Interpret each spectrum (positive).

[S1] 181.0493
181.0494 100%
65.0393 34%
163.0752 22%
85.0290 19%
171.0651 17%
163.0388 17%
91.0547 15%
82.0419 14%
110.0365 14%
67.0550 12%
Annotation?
Tentatively Syringic acid, COc1cc(C(=O)O)cc(OC)c1O (C9H10O5, [M+H-H2O]+). (p = 0.53). Energy setting: 27.5.
Peak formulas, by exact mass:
  181.0494 = precursor
  163.0388 = C9H7O3+ (loss of H2O)
  110.0365 = C6H6O2+•
  91.0547 = C7H7+ (loss of C2H2O4)
  85.0290 = C4H5O2+ (loss of C5H4O2)
  67.0550 = C5H7+
  65.0393 = C5H5+
Candidates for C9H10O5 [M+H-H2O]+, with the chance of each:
  Syringic acid, COc1cc(C(=O)O)cc(OC)c1O (0.53)
  3-Hydroxy-4,5-dimethoxybenzoic acid, COc1cc(C(=O)O)cc(O)c1OC (0.05)
  none of these (0.42)

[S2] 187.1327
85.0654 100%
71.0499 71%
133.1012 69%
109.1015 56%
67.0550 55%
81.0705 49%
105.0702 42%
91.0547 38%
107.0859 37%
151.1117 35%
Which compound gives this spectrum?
C10H19O3+; most likely C10H18O3 as [M+H]+. No structure assigned. (p = 0.83). Energy setting: 27.5.
Peak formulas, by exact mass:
  151.1117 = C10H15O+ (loss of 2 H2O)
  133.1012 = C10H13+ (loss of 3 H2O)
  109.1015 = C8H13+ (loss of C2H6O3)
  107.0859 = C8H11+ (loss of C2H8O3)
  105.0702 = C8H9+ (loss of C2H10O3)
  91.0547 = C7H7+ (loss of C3H12O3)
  85.0654 = C5H9O+
  81.0705 = C6H9+
  71.0499 = C4H7O+
  67.0550 = C5H7+

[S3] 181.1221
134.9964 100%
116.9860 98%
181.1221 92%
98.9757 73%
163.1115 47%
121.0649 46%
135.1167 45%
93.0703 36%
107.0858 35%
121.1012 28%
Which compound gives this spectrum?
C11H17O2+; most likely C11H16O2 as [M+H]+. No structure assigned. (p = 0.73). Energy setting: 27.5.
Peak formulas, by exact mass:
  181.1221 = precursor
  163.1115 = C11H15O+ (loss of H2O)
  135.1167 = C10H15+ (loss of CH2O2)
  121.1012 = C9H13+ (loss of C2H4O2)
  121.0649 = C8H9O+ (loss of C3H8O)
  107.0858 = C8H11+ (loss of C3H6O2)
  93.0703 = C7H9+ (loss of C4H8O2)
Candidates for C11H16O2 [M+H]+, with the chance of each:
  Dihydroactinidiolide, CC1(C)CCCC2(C)OC(=O)C=C12 (0.09)
  4-(4-methylpent-3-enyl)-2,3-dihydropyran-6-one, CC(C)=CCCC1=CC(=O)OCC1 (0.07)
  3-hexyl-5-methylidenefuran-2-one, C=C1C=C(CCCCCC)C(=O)O1 (0.05)
  none of these (0.79)

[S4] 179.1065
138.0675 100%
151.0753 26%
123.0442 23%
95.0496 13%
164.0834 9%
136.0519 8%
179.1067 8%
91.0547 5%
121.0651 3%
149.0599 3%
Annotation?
Ion formula C11H15O2+; adduct and structure open. (p = 1.00). Energy setting: 27.5.
Peak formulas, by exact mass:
  179.1067 = precursor
  151.0753 = C9H11O2+ (loss of C2H4)
  138.0675 = C8H10O2+•
  123.0442 = C7H7O2+ (loss of C4H8)
  95.0496 = C6H7O+ (loss of C5H8O)
  91.0547 = C7H7+ (loss of C4H8O2)

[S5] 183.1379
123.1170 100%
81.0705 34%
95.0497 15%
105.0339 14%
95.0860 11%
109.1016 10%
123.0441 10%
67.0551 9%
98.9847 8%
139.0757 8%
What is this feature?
Tentatively Methyl geranate, COC(=O)C=C(C)CCC=C(C)C (C11H18O2, [M+H]+). (p = 0.67). Energy setting: 27.5.
Peak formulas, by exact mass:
  139.0757 = C8H11O2+ (loss of C3H8)
  123.1170 = C9H15+ (loss of C2H4O2)
  109.1016 = C8H13+ (loss of C3H6O2)
  95.0860 = C7H11+ (loss of C4H8O2)
  95.0497 = C6H7O+ (loss of C5H12O)
  81.0705 = C6H9+
  67.0551 = C5H7+
Candidates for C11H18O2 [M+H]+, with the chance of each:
  Methyl geranate, COC(=O)C=C(C)CCC=C(C)C (0.67)
  methyl 2,2,4-trimethylcyclohex-3-ene-1-carboxylate, COC(=O)C1CCC(C)=CC1(C)C (0.04)
  none of these (0.29)

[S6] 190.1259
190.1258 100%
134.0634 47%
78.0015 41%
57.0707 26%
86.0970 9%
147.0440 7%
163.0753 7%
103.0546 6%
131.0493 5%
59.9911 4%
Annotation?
C9H20NOS+; most likely C9H19NOS as [M+H]+. No structure assigned. (p = 0.81). Energy setting: 27.5.
Peak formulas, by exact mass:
  190.1258 = precursor
  134.0634 = C5H12NOS+ (loss of C4H8)
  86.0970 = C5H12N+
  78.0015 = CH4NOS+
  59.9911 = CH2NS+
  57.0707 = C4H9+

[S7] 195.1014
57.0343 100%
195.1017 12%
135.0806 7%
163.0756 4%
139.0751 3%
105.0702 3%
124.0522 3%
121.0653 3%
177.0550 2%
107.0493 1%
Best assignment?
C11H15O3+; most likely C11H14O3 as [M+H]+. No structure assigned. (p = 0.86). Energy setting: 27.5.
Peak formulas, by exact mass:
  195.1017 = precursor
  135.0806 = C9H11O+ (loss of C2H4O2)
  57.0343 = C3H5O+

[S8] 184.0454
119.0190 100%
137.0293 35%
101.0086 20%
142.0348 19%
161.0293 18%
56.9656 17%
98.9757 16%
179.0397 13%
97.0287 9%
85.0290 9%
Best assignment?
Neutral losses: C2H2O to 142.0348. No formula scored well. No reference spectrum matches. Energy setting: 27.5.

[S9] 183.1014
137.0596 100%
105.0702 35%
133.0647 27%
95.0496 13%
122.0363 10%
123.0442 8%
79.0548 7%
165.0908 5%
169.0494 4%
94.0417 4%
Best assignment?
Tentatively Dihydroconiferyl alcohol, COc1cc(CCCO)ccc1O (C10H14O3, [M+H]+). Likely class: Phenols. (p = 0.68). Energy setting: 27.5.
Peak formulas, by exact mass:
  165.0908 = C10H13O2+ (loss of H2O)
  137.0596 = C8H9O2+ (loss of C2H6O)
  133.0647 = C9H9O+ (loss of CH6O2)
  123.0442 = C7H7O2+ (loss of C3H8O)
  122.0363 = C7H6O2+•
  105.0702 = C8H9+ (loss of C2H6O3)
  95.0496 = C6H7O+ (loss of C4H8O2)
  79.0548 = C6H7+
Candidates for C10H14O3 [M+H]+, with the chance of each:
  Dihydroconiferyl alcohol, COc1cc(CCCO)ccc1O (0.68)
  5-(3-Hydroxypropyl)-2-methoxyphenol, COc1ccc(CCCO)cc1O (0.06)
  none of these (0.26)

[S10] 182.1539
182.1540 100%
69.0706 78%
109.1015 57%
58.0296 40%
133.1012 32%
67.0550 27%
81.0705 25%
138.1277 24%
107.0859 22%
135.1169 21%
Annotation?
C11H20NO+; most likely C11H19NO as [M+H]+. No structure assigned. (p = 0.84). Energy setting: 27.5.
Peak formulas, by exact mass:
  182.1540 = precursor
  138.1277 = C9H16N+ (loss of C2H4O)
  135.1169 = C10H15+ (loss of CH5NO)
  133.1012 = C10H13+ (loss of CH7NO)
  109.1015 = C8H13+ (loss of C3H7NO)
  107.0859 = C8H11+ (loss of C3H9NO)
  81.0705 = C6H9+
  69.0706 = C5H9+
  67.0550 = C5H7+
  58.0296 = C2H4NO+

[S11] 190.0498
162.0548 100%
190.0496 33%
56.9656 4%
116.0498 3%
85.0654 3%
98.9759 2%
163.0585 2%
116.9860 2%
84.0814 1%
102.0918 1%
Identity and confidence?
Tentatively Kynurenic acid, O=C(O)c1cc(=O)c2ccccc2[nH]1 (C10H7NO3, [M+H]+). Likely class: Quinolines and derivatives. (p = 0.51). Energy setting: 27.5.
Peak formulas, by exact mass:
  190.0496 = precursor
  162.0548 = C9H8NO2+ (loss of CO)
Candidates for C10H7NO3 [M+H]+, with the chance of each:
  Kynurenic acid, O=C(O)c1cc(=O)c2ccccc2[nH]1 (0.51)
  8-hydroxy-2-quinolinecarboxylic acid, O=C(O)c1ccc2cccc(O)c2n1 (0.07)
  none of these (0.42)

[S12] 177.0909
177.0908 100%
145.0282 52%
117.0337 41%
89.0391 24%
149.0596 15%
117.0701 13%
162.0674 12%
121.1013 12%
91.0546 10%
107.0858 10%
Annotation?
Ion formula C11H13O2+; adduct and structure open. (p = 1.00). Energy setting: 27.5.
Peak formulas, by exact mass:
  177.0908 = precursor
  162.0674 = C10H10O2+•
  149.0596 = C9H9O2+ (loss of C2H4)
  121.1013 = C9H13+ (loss of C2O2)
  117.0701 = C9H9+ (loss of C2H4O2)
  117.0337 = C8H5O+ (loss of C3H8O)
  107.0858 = C8H11+ (loss of C3H2O2)
  91.0546 = C7H7+ (loss of C4H6O2)
  89.0391 = C7H5+ (loss of C4H8O2)
Candidates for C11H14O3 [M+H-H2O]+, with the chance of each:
  Methoxyeugenol, C=CCc1cc(OC)c(O)c(OC)c1 (0.11)
  none of these (0.89)

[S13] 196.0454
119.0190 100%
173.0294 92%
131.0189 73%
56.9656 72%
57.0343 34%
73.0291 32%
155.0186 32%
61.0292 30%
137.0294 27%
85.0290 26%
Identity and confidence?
No formula scored well. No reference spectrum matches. Energy setting: 27.5.

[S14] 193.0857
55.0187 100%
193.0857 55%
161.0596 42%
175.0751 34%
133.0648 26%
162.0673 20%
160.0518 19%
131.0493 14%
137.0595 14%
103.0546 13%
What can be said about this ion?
Tentatively 3,4-dimethoxy cinnamaldehyde, COc1ccc(C=CC=O)cc1OC (C11H12O3, [M+H]+). (p = 0.63). Energy setting: 27.5.
Peak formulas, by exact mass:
  193.0857 = precursor
  175.0751 = C11H11O2+ (loss of H2O)
  162.0673 = C10H10O2+•
  161.0596 = C10H9O2+ (loss of CH4O)
  160.0518 = C10H8O2+•
  137.0595 = C8H9O2+ (loss of C3H4O)
  133.0648 = C9H9O+ (loss of C2H4O2)
  131.0493 = C9H7O+ (loss of C2H6O2)
  103.0546 = C8H7+ (loss of C3H6O3)
  55.0187 = C3H3O+
Candidates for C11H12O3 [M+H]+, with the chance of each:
  3,4-dimethoxy cinnamaldehyde, COc1ccc(C=CC=O)cc1OC (0.63)
  none of these (0.37)

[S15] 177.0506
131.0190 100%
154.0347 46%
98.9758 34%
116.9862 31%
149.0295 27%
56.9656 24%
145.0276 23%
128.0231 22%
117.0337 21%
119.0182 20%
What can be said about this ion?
No formula scored well. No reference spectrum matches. Energy setting: 27.5.

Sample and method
Organism listed for the study: Cinnamomum camphora
Acquired on: Q Exactive
Project: Reference metabolome of Cinnamomum camphora, several tissues, redundant spectra removed
